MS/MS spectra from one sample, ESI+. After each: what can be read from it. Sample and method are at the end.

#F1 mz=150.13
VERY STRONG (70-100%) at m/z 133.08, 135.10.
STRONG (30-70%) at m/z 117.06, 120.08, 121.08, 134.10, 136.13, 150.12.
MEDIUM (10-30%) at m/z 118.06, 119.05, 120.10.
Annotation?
Best ion formula, uncertain: C10H16N+. This scan alone may not settle the call. Elutes at 11.6 min.

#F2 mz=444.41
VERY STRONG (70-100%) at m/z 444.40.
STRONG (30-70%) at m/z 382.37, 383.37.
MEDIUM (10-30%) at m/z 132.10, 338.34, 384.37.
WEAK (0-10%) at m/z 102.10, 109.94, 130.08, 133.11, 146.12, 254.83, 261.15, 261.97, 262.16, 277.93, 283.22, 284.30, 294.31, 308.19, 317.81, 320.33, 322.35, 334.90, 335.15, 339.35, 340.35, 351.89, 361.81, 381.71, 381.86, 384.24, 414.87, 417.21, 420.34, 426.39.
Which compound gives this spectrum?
[M+H]+ of C26H53NO4; a weak lead is CCCCCCCCC=CCCCCCCCCN(CCOCCO)CCOCCO or something close to it. Likely class: Organonitrogen compounds. This scan alone may not settle the call. Elutes at 6.4 min.
Structure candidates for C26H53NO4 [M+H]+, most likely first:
CCCCCCCCC=CCCCCCCCCN(CCOCCO)CCOCCO, p=0.60
CCCCCCCCC=CCCCCCCCCN(C(C)OCCO)C(C)OCCO, p=0.04
none of these, p=0.36

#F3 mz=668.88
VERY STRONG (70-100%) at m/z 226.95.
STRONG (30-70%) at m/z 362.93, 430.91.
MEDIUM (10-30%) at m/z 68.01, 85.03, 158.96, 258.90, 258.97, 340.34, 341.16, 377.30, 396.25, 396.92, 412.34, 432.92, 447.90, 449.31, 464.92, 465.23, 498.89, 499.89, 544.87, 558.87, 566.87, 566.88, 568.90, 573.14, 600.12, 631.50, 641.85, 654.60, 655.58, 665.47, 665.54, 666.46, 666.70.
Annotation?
Likely inorganic or metal-containing ion. Elutes at 12.6 min.

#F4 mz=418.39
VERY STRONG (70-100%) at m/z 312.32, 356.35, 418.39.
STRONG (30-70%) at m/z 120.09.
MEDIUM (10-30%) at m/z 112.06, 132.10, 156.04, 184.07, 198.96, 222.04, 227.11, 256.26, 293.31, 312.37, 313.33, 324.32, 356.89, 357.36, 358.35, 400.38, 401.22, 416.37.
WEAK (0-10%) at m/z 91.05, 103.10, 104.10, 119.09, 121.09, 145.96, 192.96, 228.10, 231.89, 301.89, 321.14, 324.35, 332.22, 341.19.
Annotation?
Best ion formula, uncertain: C24H52NO4+. This scan alone may not settle the call. Elutes at 6.0 min.

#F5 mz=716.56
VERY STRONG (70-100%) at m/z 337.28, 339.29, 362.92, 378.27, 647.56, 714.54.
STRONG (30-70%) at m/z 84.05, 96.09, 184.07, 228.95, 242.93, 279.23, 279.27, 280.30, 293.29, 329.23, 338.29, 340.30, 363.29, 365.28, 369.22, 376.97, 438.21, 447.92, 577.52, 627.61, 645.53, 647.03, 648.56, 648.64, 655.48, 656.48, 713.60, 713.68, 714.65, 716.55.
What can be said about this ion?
Best ion formula, uncertain: C40H79NO7P+. Elutes at 11.4 min.

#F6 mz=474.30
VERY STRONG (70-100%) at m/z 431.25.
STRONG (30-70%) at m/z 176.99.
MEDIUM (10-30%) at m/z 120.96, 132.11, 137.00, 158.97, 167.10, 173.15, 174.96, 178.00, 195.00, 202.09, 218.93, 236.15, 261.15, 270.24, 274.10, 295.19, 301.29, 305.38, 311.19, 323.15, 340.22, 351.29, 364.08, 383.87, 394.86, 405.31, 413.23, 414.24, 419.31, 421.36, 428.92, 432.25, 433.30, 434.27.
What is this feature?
Best ion formula, uncertain: C22H46NNaO6P+. This scan alone may not settle the call. Elutes at 6.6 min.

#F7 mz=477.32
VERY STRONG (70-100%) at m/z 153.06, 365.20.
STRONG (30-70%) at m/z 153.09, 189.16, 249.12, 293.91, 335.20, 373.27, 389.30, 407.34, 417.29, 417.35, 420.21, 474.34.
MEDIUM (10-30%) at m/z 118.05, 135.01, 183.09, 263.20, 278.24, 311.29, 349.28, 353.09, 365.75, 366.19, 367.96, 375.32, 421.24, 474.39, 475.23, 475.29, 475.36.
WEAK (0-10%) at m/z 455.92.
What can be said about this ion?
Best ion formula, uncertain: C28H45O6+. Elutes at 8.8 min.

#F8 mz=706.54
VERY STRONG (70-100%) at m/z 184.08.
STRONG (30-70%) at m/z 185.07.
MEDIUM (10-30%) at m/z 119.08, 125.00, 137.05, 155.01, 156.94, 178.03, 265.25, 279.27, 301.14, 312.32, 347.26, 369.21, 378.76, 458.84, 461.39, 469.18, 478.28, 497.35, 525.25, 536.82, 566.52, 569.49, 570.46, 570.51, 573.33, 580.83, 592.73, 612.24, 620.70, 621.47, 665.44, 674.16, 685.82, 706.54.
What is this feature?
Tentatively the lipid PC 30:0 (C38H76NO8P, [M+H]+). Elutes at 6.9 min.

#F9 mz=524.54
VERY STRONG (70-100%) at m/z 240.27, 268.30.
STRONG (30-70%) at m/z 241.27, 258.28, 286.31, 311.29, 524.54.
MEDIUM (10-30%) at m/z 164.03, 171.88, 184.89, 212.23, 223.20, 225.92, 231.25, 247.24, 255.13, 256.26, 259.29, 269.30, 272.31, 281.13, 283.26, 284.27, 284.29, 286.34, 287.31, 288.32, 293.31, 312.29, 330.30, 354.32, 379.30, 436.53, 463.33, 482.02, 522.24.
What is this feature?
Best ion formula, uncertain: C34H70NO2+. This scan alone may not settle the call. Elutes at 9.8 min.

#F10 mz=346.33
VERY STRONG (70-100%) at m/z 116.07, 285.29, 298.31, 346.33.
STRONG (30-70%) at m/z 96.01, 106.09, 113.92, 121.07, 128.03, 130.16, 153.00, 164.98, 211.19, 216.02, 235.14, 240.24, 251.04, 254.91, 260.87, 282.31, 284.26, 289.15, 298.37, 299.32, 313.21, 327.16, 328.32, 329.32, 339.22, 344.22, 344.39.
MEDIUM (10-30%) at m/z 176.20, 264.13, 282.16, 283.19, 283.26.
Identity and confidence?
Best ion formula, uncertain: C20H44NO3+. This scan alone may not settle the call. Elutes at 6.4 min.

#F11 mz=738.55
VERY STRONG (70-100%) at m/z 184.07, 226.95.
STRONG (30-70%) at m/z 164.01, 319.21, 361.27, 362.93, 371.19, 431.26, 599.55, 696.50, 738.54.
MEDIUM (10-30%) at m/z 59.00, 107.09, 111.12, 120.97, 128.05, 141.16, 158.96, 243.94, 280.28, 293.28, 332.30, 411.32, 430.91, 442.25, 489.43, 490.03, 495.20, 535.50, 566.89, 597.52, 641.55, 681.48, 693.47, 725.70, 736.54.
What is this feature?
Best ion formula, uncertain: C40H78NNaO7P+. Another ion of the same compound would help confirm this. Elutes at 11.5 min.

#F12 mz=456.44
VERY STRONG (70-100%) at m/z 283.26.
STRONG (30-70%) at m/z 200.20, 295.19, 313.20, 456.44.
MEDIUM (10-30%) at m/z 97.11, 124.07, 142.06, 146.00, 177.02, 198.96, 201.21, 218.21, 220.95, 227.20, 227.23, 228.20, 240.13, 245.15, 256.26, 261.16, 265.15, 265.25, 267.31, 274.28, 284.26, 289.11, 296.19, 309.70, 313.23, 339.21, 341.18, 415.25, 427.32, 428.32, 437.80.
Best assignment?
Best ion formula, uncertain: C28H58NO3+. This scan alone may not settle the call. Elutes at 7.5 min.

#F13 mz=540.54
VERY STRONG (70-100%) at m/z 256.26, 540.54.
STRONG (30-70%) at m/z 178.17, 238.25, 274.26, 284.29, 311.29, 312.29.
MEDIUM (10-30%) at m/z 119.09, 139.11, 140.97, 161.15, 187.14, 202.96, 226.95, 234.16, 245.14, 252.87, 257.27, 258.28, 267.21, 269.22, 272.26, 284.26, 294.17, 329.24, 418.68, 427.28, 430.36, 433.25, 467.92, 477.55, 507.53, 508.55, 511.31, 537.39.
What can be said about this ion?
Best ion formula, uncertain: C34H70NO3+. This scan alone may not settle the call. Elutes at 10.1 min.

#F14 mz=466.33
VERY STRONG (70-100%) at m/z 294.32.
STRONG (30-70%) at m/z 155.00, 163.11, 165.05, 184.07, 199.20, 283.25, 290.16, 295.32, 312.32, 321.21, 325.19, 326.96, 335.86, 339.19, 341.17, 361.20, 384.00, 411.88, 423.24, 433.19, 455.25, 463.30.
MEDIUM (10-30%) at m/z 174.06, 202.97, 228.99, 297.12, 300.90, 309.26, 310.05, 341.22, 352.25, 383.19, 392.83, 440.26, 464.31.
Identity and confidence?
Best ion formula, uncertain: C23H49NO6P+. This scan alone may not settle the call. Elutes at 7.0 min.

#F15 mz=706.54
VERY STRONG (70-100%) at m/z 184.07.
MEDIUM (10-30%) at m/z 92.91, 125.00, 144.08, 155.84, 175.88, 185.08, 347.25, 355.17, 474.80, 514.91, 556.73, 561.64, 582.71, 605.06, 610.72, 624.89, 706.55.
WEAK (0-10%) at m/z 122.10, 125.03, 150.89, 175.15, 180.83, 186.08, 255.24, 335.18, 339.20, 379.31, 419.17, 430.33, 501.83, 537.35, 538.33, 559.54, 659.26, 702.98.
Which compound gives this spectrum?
Probably PC 30:0, C38H76NO8P, as [M+H]+. Elutes at 7.0 min.

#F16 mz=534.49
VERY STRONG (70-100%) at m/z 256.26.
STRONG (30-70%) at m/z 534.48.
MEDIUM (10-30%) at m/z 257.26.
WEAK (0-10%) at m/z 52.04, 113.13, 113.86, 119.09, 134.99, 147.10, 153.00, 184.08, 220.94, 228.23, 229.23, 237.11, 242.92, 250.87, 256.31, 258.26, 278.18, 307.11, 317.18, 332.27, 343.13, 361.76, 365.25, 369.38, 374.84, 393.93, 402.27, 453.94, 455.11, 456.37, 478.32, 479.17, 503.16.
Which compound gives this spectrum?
Best ion formula, uncertain: C32H65NNaO3+. Another ion of the same compound would help confirm this. Elutes at 8.6 min.

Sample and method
Source given for the study: Bryozoan and Tunicates
Mass spectrometer: maXis
Study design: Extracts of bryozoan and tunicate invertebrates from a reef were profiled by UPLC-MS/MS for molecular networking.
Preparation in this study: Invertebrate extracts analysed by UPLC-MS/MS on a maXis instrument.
Sample metadata: method: UPLC-MS/MS, maXis; material: invertebrate extract (bryozoan or tunicate)
Dataset: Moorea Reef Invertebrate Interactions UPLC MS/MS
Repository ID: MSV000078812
